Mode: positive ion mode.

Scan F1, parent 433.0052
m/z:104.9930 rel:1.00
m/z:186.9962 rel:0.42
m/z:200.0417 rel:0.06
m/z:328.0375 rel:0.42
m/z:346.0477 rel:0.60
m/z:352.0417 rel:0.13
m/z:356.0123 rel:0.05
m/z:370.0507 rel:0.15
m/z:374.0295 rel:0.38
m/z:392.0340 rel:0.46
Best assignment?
Reads as salt cluster ion (C10H15O10Na6+). Retention time: 1.4 min.

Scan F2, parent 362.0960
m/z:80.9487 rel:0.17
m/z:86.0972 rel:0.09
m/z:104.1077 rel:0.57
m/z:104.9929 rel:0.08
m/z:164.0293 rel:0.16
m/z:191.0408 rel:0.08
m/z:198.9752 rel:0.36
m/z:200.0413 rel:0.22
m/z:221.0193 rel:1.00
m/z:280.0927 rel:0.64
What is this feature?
By mass alone: 104.1077 C5H14NO+, 86.0972 C5H12N+. Commonly read as 104.1077 (choline), though other structures fit. Formula candidates: C14H17N3NaO7+ (80% of fragment height). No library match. Retention time: 1.3 min.

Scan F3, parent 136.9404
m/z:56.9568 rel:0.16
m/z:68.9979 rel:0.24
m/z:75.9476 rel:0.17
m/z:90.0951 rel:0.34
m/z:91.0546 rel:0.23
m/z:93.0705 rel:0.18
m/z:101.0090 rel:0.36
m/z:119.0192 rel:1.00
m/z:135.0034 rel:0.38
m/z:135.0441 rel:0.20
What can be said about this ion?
Formula: undetermined. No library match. Retention time: 1.3 min.

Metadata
Organism: Homo sapiens
Mass spectrometer: Q Exactive
This injection: material: cultured cells
Dataset: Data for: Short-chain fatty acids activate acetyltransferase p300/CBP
